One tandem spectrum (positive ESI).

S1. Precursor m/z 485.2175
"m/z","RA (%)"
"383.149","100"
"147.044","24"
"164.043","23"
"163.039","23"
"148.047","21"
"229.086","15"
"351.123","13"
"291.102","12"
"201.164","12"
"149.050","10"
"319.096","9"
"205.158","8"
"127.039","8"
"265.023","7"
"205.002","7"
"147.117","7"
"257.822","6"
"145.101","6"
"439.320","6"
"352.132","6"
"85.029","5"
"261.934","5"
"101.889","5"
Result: Tentative composition C27H33O8+. (p = 0.71). tR 5.3 min.
Possible structures for C27H32O8 [M+H]+ (probability): CCC(C)C(=O)OC1c2cc3c(c4c2C2(CO4)C(=O)C(OC)=C(OC)C=C2CC(C)C1C)OCO3 (0.24) | COC1=C(OC)C(=O)C23COc4c5c(cc(c42)C(OC(=O)CC(C)C)C(C)C(C)CC3=C1)OCO5 (0.03) | not listed (0.73)
Annotated peaks: 85.029: C4H5O2+ | 127.039: C6H7O3+ | 145.101: C11H13+ | 147.044: C9H7O2+ | 147.117: C11H15+ | 163.039: C9H7O3+ | 201.164: C15H21+ | 205.158: C14H21O+ | 229.086: C14H13O3+ | 291.102: C19H15O3+ | 351.123: C21H19O5+ | 383.149: C22H23O6+

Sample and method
Source: Petasites hybridus
Mass spectrometer: Orbitrap Fusion
Study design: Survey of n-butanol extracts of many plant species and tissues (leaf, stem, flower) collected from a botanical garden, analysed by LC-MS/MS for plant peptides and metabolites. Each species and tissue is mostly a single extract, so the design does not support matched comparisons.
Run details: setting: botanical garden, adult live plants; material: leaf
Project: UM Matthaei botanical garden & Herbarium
